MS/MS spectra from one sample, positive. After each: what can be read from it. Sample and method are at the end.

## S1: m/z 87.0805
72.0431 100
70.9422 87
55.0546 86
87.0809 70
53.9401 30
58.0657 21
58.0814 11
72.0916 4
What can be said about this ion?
Ion C5H11O+, likely [M+H]+ of C5H10O; structure open. Much of the strong signal is not assigned to this ion.

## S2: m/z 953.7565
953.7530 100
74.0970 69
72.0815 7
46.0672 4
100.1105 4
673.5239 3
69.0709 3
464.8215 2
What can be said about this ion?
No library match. No confident formula. Fragments with one fitting formula: 74.0970 C4H12N+, 72.0815 C4H10N+.

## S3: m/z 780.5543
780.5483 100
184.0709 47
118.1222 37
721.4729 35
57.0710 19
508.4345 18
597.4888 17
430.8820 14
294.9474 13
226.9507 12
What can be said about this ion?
Best ion formula, uncertain: C44H79NO8P+.

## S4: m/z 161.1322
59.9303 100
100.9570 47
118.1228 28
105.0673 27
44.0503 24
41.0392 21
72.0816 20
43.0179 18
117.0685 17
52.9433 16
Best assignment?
Best ion formula, uncertain: C12H17+. The call may need more than this one scan. Much of the strong signal is not assigned to this ion.

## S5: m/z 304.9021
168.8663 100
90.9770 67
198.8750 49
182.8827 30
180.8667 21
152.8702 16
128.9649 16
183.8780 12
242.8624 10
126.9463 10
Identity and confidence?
Reads as inorganic or metal-containing ion.

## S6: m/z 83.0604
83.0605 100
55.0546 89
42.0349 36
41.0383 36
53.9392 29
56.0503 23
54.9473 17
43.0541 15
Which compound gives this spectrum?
Ion formula C4H7N2+; adduct and structure open.

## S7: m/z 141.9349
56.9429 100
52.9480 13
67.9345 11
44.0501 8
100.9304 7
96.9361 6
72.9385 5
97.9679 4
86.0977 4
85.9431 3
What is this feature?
Reads as inorganic or metal-containing ion.

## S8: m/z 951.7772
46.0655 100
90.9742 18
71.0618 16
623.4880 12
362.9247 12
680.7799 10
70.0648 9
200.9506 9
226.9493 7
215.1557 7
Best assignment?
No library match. No confident formula. Fragments with one fitting formula: 70.0648 C4H8N+, 46.0655 C2H8N+.

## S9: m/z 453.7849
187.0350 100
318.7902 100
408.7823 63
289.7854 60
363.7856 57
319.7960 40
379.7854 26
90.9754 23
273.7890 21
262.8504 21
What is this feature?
Reads as inorganic or metal-containing ion.

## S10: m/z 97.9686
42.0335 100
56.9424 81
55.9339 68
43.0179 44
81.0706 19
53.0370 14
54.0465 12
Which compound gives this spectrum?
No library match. No confident formula.

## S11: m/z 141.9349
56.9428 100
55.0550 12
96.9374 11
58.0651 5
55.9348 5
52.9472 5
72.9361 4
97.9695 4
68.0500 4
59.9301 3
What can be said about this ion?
Reads as inorganic or metal-containing ion.

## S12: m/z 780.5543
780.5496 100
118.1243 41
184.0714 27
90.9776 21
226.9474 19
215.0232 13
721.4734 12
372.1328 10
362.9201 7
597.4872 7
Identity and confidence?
Best ion formula, uncertain: C44H79NO8P+.

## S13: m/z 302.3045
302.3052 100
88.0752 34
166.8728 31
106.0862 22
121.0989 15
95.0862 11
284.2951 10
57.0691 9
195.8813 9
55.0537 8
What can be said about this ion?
Ion formula C18H40NO2+; adduct and structure open.
Candidates, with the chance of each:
- 0.30 stearic acid, CCCCCCCCCCCCCCCCCC(=O)O as [M+NH4]+
- 0.26 2,2'-(Tetradecylimino)diethanol, CCCCCCCCCCCCCCN(CCO)CCO as [M+H]+
- 0.44 none of these
Peak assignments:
- 55.0537: C4H7+
- 57.0691: C4H9+
- 88.0752: C4H10NO+
- 95.0862: C7H11+
- 106.0862: C4H12NO2+
- 284.2951: C18H38NO+ (loss of H2O)
- 302.3052: C18H40NO2+ (precursor)

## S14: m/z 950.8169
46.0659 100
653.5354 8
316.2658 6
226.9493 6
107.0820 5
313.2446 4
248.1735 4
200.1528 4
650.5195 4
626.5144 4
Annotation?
Best ion formula, uncertain: C61H108NO6+. Likely class: Glycerolipids.

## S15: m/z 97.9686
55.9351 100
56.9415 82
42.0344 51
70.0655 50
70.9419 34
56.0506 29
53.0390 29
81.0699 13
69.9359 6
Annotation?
Reads as inorganic or metal-containing ion. A better scan would help confirm this.

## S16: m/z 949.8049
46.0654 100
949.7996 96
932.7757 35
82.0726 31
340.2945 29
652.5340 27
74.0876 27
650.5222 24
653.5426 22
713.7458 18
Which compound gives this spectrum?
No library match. No confident formula. Mass differences fit NH3 to 932.7757. Fragments with one fitting formula: 46.0654 C2H8N+.

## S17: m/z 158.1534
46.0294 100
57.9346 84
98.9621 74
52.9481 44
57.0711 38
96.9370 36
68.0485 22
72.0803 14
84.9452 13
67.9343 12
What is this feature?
Best ion formula, uncertain: C9H20NO+. The call may need more than this one scan. Much of the strong signal is not assigned to this ion.

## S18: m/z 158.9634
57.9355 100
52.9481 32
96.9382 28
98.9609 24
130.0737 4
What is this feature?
Reads as inorganic or metal-containing ion.

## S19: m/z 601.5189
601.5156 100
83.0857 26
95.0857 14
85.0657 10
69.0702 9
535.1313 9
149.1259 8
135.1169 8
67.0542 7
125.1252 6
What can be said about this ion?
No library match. No confident formula. Fragments with one fitting formula: 135.1169 C10H15+, 95.0857 C7H11+, 85.0657 C5H9O+, 83.0857 C6H11+, 69.0702 C5H9+, 67.0542 C5H7+.

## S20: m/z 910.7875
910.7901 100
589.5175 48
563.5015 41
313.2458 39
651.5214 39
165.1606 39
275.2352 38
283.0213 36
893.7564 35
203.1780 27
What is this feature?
Best ion formula, uncertain: C58H104NO6+.

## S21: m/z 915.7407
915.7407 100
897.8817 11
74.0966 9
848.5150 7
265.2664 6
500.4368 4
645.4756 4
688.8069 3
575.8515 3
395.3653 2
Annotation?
Best ion formula, uncertain: C58H100NaO6+. This ion alone may not settle the call.

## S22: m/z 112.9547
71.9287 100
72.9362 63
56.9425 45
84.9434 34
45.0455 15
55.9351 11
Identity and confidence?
Reads as inorganic or metal-containing ion.

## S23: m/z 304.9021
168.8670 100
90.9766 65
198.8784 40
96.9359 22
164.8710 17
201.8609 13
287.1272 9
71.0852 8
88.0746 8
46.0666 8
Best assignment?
Reads as inorganic or metal-containing ion.

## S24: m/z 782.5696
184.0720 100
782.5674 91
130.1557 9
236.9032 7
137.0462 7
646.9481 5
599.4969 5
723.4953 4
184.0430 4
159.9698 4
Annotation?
Best ion formula, uncertain: C44H81NO8P+.
Peak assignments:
- 184.0720: C5H15NO4P+
- 723.4953: C41H72O8P+ (loss of C3H9N)
- 782.5674: C44H81NO8P+ (precursor)

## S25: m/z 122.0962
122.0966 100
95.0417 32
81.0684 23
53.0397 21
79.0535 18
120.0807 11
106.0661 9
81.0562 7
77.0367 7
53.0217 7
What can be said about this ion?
Ion formula C8H12N+; adduct and structure open.
Peak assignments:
- 53.0397: C4H5+ (loss of C4H7N)
- 79.0535: C6H7+ (loss of C2H5N)
- 81.0684: C6H9+ (loss of C2H3N)
- 106.0661: C7H8N+ (loss of CH4)
- 122.0966: C8H12N+ (precursor)

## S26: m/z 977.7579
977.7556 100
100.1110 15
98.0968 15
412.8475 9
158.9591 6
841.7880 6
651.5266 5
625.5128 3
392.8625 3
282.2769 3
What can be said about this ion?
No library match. No confident formula. Fragments with one fitting formula: 100.1110 C6H14N+, 98.0968 C6H12N+.

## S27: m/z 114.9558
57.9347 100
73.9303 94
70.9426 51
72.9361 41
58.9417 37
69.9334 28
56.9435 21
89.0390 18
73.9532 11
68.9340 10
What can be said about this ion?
Reads as inorganic or metal-containing ion.

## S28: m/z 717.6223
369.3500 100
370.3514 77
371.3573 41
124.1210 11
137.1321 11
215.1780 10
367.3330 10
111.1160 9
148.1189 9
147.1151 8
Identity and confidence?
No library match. No confident formula. Fragments with one fitting formula: 137.1321 C10H17+, 111.1160 C8H15+.

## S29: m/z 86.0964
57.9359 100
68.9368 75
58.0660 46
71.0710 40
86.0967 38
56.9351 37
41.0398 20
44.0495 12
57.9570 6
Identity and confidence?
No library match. No confident formula. Mass differences fit C2H4 to 58.0660, C3H6 to 44.0495, C2H7N to 41.0398. Fragments with one fitting formula: 58.0660 C3H8N+, 44.0495 C2H6N+.

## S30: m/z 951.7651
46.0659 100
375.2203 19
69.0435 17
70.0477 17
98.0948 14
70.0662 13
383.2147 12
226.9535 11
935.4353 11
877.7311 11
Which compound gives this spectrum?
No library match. No confident formula. Fragments with one fitting formula: 70.0662 C4H8N+, 69.0435 C3H5N2+, 46.0659 C2H8N+.

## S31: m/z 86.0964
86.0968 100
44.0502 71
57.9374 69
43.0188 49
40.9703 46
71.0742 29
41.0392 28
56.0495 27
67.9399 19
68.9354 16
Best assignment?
Ion formula C5H12N+; adduct and structure open. A better scan would help confirm this.

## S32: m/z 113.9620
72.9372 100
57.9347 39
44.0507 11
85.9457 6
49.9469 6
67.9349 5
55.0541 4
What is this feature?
Reads as inorganic or metal-containing ion.

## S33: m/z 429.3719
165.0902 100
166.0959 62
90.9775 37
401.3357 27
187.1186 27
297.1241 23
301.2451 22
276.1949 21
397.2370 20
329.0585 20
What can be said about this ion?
Best ion formula, uncertain: C29H49O2+. Much of the strong signal is not assigned to this ion.

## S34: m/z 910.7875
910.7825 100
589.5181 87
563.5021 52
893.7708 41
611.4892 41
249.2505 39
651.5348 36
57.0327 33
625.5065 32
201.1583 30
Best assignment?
Best ion formula, uncertain: C58H104NO6+.
Peak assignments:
- 57.0327: C3H5O+
- 563.5021: C36H67O4+
- 589.5181: C38H69O4+
- 651.5348: C43H71O4+
- 910.7825: C58H104NO6+ (precursor)

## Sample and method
Organism: Homo sapiens
Mass spectrometer: 6545 Q-TOF LC/MS
Study: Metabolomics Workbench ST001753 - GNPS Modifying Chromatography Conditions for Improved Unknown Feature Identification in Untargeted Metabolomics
Tags: GNPS
